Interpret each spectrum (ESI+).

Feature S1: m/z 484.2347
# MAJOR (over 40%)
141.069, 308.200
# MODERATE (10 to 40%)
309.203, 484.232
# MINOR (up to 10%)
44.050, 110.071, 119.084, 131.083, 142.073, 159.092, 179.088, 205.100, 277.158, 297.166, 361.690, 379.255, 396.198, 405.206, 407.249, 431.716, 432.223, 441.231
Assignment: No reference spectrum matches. Formula: undetermined. Fragments with one fitting formula: 159.092 C10H11N2+, 141.069 C11H9+.

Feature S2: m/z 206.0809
# MAJOR (over 40%)
43.018 [C2H3O+ loss of C9H9NO2], 136.076 [C8H10NO+ loss of C3H2O2]
# MODERATE (10 to 40%)
77.039 [C6H5+ loss of C5H7NO3], 130.927
# MINOR (up to 10%)
51.940, 56.020, 87.011, 93.056, 93.068, 108.046, 108.080 [C7H10N+ loss of C4H2O3], 110.991, 121.970, 128.907, 144.863, 145.090, 150.037, 153.864, 165.056, 174.912, 178.032, 178.062
Assignment: Tentative composition C11H12NO3+. The call may need more than this one scan.

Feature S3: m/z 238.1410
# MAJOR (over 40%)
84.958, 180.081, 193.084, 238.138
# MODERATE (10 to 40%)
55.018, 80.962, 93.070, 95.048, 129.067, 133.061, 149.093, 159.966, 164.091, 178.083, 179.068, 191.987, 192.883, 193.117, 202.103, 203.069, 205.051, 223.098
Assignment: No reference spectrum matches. Formula: undetermined. Fragments with one fitting formula: 55.018 C3H3O+.

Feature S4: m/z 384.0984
# MAJOR (over 40%)
384.098 [precursor]
# MODERATE (10 to 40%)
190.083 [C9H13NNaO2+ loss of C8H6N2O2S], 217.004 [C8H6N2NaO2S+ loss of C9H13NO2], 320.137 [C17H19N3NaO2+ loss of O2S]
# MINOR (up to 10%)
44.050 [C2H6N+], 101.023 [C4H5O3+], 120.077 [C3H10N3O2+], 129.063 [C3H10N2NaO2+], 150.093, 171.053 [C8H8N2NaO+], 212.951, 216.103, 253.103, 257.010, 268.072, 277.823, 303.022, 312.159, 315.060, 320.044, 321.139, 340.209
Assignment: [M+Na]+ of C17H19N3O4S, probably Omeprazole sulfone, COc1ccc2nc(S(=O)(=O)Cc3ncc(C)c(OC)c3C)[nH]c2c1. Likely class: Benzimidazoles.
Ranked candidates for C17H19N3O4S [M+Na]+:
83% Omeprazole sulfone, COc1ccc2nc(S(=O)(=O)Cc3ncc(C)c(OC)c3C)[nH]c2c1
5% 5-hydroxyomeprazole, COc1ccc2nc([S+]([O-])Cc3ncc(CO)c(OC)c3C)[nH]c2c1
12% something else

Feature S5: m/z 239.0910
# MAJOR (over 40%)
179.069 [C10H11O3+ loss of C2H4O2], 193.086 [C11H13O3+ loss of CH2O2]
# MODERATE (10 to 40%)
55.019 [C3H3O+ loss of C9H12O4], 93.070 [C7H9+ loss of C5H6O5], 165.053
# MINOR (up to 10%)
45.034, 69.032, 79.053, 92.060, 95.085 [C7H11+ loss of C5H4O5], 107.088, 121.066, 123.043 [C7H7O2+ loss of C5H8O3], 131.072, 133.066, 136.045, 139.037, 147.080 [C10H11O+ loss of C2H4O4], 167.915, 175.075 [C11H11O2+ loss of CH2O2 + H2O], 202.100, 203.103
Assignment: Likely formula C12H14O5 ([M+H]+, ion C12H15O5+).
Ranked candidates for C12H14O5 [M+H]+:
40% 3-carboxy-4-methyl-5-propylene-2-furanpropanoic acid, CC=Cc1oc(CCC(=O)O)c(C(=O)O)c1C
5% 3,4-dimethyl-5-carboxyethyl-2-furanacrylic acid, Cc1c(C=CC(=O)O)oc(CCC(=O)O)c1C
55% something else

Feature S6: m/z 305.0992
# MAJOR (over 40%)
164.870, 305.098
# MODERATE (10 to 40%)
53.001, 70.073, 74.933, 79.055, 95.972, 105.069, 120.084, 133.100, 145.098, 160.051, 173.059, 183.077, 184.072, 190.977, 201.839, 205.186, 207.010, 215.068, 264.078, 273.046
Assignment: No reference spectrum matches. Formula: undetermined. Fragments with one fitting formula: 79.055 C6H7+.

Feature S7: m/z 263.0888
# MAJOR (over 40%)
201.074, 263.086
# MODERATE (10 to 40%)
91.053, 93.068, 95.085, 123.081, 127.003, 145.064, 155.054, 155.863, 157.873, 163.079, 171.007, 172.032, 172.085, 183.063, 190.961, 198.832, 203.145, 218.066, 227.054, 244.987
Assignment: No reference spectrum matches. Formula: undetermined. Losses from the precursor: CH3NO to 218.066. Fragments with one fitting formula: 123.081 C8H11O+, 95.085 C7H11+.

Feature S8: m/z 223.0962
# MAJOR (over 40%)
121.064 [C8H9O+ loss of C4H6O3]
# MODERATE (10 to 40%)
43.018 [C2H3O+ loss of C10H12O3], 91.054 [C7H7+ loss of C5H8O4], 105.069 [C8H9+ loss of C4H6O4], 107.048, 133.064 [C9H9O+ loss of C3H6O3], 135.082, 161.056, 163.074 [C10H11O2+ loss of C2H4O2], 165.052, 179.069 [C10H11O3+ loss of C2H4O], 181.084
# MINOR (up to 10%)
85.066 [C5H9O+ loss of C7H6O3], 93.069 [C7H9+ loss of C5H6O4], 95.048 [C6H7O+ loss of C6H8O3], 105.080, 119.049 [C8H7O+ loss of C4H8O3], 123.078, 131.085 [C10H11+ loss of C2H4O4], 137.056, 147.043 [C9H7O2+ loss of C3H8O2], 177.088
Assignment: Likely formula C12H14O4 ([M+H]+, ion C12H15O4+).

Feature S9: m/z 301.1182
# MAJOR (over 40%)
241.095 [C14H13N2O2+ loss of C2H4O2], 255.111 [C15H15N2O2+ loss of CH2O2]
# MODERATE (10 to 40%)
85.028 [C4H5O2+], 226.072, 227.117 [C14H15N2O+ loss of C2H2O3], 283.105
# MINOR (up to 10%)
55.017, 60.082, 86.031, 120.044, 140.116, 199.086, 199.112, 203.068, 212.101, 229.097, 238.087, 240.086, 241.140, 256.112, 273.117, 301.117 [precursor]
Assignment: Likely formula C16H16N2O4 ([M+H]+, ion C16H17N2O4+).

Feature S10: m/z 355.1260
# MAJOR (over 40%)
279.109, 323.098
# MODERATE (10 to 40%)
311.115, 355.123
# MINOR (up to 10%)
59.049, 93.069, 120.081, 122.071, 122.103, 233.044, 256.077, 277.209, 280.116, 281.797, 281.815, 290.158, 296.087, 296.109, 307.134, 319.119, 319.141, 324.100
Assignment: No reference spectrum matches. Formula candidates: C17H18F3N2O3+, score 0.13. Losses from the precursor: CH4O to 323.098. Fragments with one fitting formula: 122.071 C6H8N3+.

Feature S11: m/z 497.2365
# MAJOR (over 40%)
257.189 [C18H25O+], 285.184 [C19H25O2+], 303.194 [C19H27O3+ loss of C6H10O7]
# MODERATE (10 to 40%)
239.180, 258.193
# MINOR (up to 10%)
97.066, 117.065, 141.018 [C6H5O4+], 141.071, 183.119, 193.122, 227.143 [C16H19O+], 229.160, 243.135, 245.149, 269.090, 303.128, 304.196, 321.205 [C19H29O4+ loss of C6H8O6], 370.126, 453.543, 497.238 [precursor]
Assignment: Likely formula C25H36O10 ([M+H]+, ion C25H37O10+).

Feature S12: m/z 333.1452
# MAJOR (over 40%)
255.112 [C15H15N2O2+ loss of C2H6O3]
# MODERATE (10 to 40%)
205.095, 241.096 [C14H13N2O2+ loss of C3H8O3], 283.106 [C16H15N2O3+ loss of CH6O2], 301.117 [C16H17N2O4+ loss of CH4O]
# MINOR (up to 10%)
69.033, 94.064, 106.065, 122.104, 136.074, 162.054, 187.081, 205.122, 206.077, 206.103, 207.113 [C11H15N2O2+ loss of C6H6O3], 215.117, 227.118 [C14H15N2O+ loss of C3H6O4], 256.113, 257.125, 265.951, 333.143 [precursor]
Assignment: Likely formula C17H20N2O5 ([M+H]+, ion C17H21N2O5+).

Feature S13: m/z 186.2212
# MAJOR (over 40%)
186.221 [precursor]
# MODERATE (10 to 40%)
41.038 [C3H5+ loss of C9H23N], 57.071 [C4H9+ loss of C8H19N], 130.159 [C8H20N+ loss of C4H8]
# MINOR (up to 10%)
51.941, 55.018, 56.943, 60.043, 67.936, 72.936, 74.096 [C4H12N+ loss of C8H16], 83.975, 85.947, 97.966, 99.046, 114.940, 128.144 [C8H18N+ loss of C4H10], 141.026, 142.918, 145.065, 145.099, 145.975
Assignment: Tentative composition C12H28N+. The call may need more than this one scan.

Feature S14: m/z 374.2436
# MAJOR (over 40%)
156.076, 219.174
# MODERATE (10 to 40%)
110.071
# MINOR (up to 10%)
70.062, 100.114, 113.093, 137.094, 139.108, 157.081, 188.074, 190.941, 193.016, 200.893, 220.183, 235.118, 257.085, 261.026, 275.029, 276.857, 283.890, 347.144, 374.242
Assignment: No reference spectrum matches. Formula candidates: C21H32N3O3+, score 0.27. Fragments with one fitting formula: 156.076 C6H10N3O2+, 110.071 C5H8N3+. Commonly read as 110.071 (histidine immonium), though other structures fit.

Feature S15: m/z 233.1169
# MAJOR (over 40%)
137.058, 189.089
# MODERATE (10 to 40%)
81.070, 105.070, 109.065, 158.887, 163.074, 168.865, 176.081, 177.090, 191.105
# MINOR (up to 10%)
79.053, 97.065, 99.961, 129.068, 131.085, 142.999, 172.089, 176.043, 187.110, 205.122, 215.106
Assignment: Tentative composition C14H17O3+. The call may need more than this one scan. Much of the strong signal is not assigned to this ion.

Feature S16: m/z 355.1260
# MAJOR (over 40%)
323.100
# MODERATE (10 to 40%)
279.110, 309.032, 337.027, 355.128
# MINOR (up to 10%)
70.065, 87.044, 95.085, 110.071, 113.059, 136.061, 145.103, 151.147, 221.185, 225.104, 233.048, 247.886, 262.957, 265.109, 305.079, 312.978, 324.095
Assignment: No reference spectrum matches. Formula: undetermined. Losses from the precursor: CH4O to 323.100. Fragments with one fitting formula: 95.085 C7H11+, 70.065 C4H8N+.

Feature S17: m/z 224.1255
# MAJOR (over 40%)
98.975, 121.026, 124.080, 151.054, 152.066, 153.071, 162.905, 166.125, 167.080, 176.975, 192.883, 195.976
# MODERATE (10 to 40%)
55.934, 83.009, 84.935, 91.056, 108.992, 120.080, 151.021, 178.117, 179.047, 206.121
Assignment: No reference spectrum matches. Formula: undetermined. Fragments with one fitting formula: 120.080 C8H10N+. Commonly read as 120.080 (phenylalanine immonium), though other structures fit.

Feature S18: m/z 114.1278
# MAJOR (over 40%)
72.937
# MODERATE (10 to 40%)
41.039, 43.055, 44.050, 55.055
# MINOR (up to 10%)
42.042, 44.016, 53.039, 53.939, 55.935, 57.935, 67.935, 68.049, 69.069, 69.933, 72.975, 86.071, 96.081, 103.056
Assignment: Likely formula C7H15N ([M+H]+, ion C7H16N+). Much of the strong signal is not assigned to this ion.

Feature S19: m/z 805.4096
# MAJOR (over 40%)
805.407 [precursor]
# MODERATE (10 to 40%)
674.314
# MINOR (up to 10%)
159.091 [C10H11N2+], 246.103, 316.129, 341.181, 385.146, 403.162, 456.185, 474.199, 490.283, 516.244, 525.202, 543.214 [C20H31N8O10+], 561.230, 638.296, 646.318, 656.303, 675.321, 718.667, 787.392, 788.382 [C37H54N7O12+ loss of NH3]
Assignment: Tentatively CC(C)CC(NC(=O)C(C)NC(=O)C(CO)NC(=O)C(CC(C)C)NC(=O)C(Cc1c[nH]c2ccccc12)NC(=O)C(CCC(=O)O)NC(=O)C(N)CO)C(=O)O or a related isomer (C37H56N8O12, [M+H]+).

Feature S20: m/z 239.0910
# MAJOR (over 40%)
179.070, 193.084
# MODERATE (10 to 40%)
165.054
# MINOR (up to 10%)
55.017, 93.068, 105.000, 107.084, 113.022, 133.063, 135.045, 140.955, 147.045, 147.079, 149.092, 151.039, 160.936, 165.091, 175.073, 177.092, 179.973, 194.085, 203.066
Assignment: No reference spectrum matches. Formula: undetermined. Losses from the precursor: CH2O2 to 193.084, C2H4O2 to 179.070. Fragments with one fitting formula: 113.022 C5H5O3+, 55.017 C3H3O+.

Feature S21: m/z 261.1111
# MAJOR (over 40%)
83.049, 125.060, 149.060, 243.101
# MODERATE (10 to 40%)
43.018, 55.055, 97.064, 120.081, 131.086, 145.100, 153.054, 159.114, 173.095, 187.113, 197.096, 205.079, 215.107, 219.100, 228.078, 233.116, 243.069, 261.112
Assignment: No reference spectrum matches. Formula: undetermined. Losses from the precursor: H2O to 243.101, CO to 233.116, C2H2O to 219.100, CH2O2 + H2O to 197.096. Fragments with one fitting formula: 145.100 C11H13+, 131.086 C10H11+, 125.060 C7H9O2+, 120.081 C8H10N+, 83.049 C5H7O+, 55.055 C4H7+, 43.018 C2H3O+. Commonly read as 120.081 (phenylalanine immonium), though other structures fit.

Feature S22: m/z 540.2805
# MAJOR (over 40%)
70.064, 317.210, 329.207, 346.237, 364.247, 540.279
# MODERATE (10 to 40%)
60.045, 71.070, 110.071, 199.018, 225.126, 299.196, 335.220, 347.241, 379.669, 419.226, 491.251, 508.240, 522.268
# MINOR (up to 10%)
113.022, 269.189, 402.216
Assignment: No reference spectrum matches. Formula: undetermined. Losses from the precursor: H2O to 522.268, C6H8O6 to 364.247. Fragments with one fitting formula: 110.071 C5H8N3+, 70.064 C4H8N+, 60.045 C2H6NO+. Commonly read as 70.064 (proline immonium), though other structures fit.

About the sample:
Species: Homo sapiens
MS platform: 6545 Q-TOF LC/MS
Project: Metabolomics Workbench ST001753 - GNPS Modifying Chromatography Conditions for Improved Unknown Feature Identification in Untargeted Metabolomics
Keywords: GNPS
